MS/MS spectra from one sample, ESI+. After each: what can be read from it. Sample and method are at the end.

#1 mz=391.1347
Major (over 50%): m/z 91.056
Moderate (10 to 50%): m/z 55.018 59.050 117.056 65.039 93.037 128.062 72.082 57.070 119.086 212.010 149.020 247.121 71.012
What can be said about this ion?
Low-mass fragments fit 119.086 C9H11+, 72.082 C4H10N+, 71.012 C3H3O2+, 65.039 C5H5+, 59.050 C3H7O+, 57.070 C4H9+, 55.018 C3H3O+. Elutes at 98 s.

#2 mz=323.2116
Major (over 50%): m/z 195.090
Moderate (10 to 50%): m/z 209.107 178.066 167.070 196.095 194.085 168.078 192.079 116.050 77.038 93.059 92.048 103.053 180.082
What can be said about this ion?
Tentative composition C21H27N2O+. Estimated probability 0.59. Elutes at 107 s.
Structure candidates for C21H26N2O [M+H]+, most likely first: CN1C2CCC1CC(OC(c1ccccc1)c1ccccc1N)C2, p=0.07 | C(=NNc1ccccc1)c1cccc(COCC2CCCCC2)c1, p=0.03 | other, p=0.90
Annotated peaks: 209.107 C14H13N2+ | 195.090 C13H11N2+ | 192.079 C14H10N+ | 178.066 C13H8N+ | 116.050 C8H6N+ | 103.053 C8H7+ | 92.048 C6H6N+ | 77.038 C6H5+

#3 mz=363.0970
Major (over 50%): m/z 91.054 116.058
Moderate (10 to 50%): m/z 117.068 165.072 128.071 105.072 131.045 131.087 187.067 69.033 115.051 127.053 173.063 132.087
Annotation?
Losses from the precursor: C6H8O6 to 187.067. Elutes at 111 s.

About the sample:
Organism: Antarctic bacteria
Acquired on: Agilent QTOF
Medium: ES
Treatment: lipopolysaccharide (LPS)
Dataset: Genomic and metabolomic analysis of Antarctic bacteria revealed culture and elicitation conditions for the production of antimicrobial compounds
